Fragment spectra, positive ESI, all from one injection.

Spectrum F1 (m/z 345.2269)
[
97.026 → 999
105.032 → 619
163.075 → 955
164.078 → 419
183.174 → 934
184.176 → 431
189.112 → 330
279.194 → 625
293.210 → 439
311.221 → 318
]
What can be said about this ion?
Neutral losses: C6H10O5 to 183.174. Peaks explained: 183.174 C12H23O+, 163.075 C10H11O2+. Best ion formula, uncertain: C18H33O6+. Some main peaks are unassigned, so the spectrum may be mixed. tR 5.0 min.

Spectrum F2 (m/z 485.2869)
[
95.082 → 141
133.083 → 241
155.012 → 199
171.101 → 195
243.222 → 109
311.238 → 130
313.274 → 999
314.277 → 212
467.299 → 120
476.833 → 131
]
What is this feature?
Tentatively the lipid LPG 16:0 (C22H45O9P, [M+H]+). Estimated probability 0.58. tR 6.3 min.

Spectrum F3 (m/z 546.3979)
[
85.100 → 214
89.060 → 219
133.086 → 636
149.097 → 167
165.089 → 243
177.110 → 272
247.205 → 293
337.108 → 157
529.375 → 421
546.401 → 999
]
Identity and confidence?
Assigned ions: 247.205 C17H27O+, 85.100 C6H13+. Ion C29H56NO8+, likely [M+NH4]+ of C29H52O8; structure open. tR 6.6 min.

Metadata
Species: Homo sapiens
MS platform: maXis
Preparation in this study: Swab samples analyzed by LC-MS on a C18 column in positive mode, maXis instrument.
Study design: Surface skin metabolomics of surfers sampled at different body sites, plus a surfboard sample. Volunteers were each swabbed at nine body sites. The design allows comparison of body sites.
Material: skin swab, navel
Method: C18 column, positive mode, maXis
Title: Surferbiome London
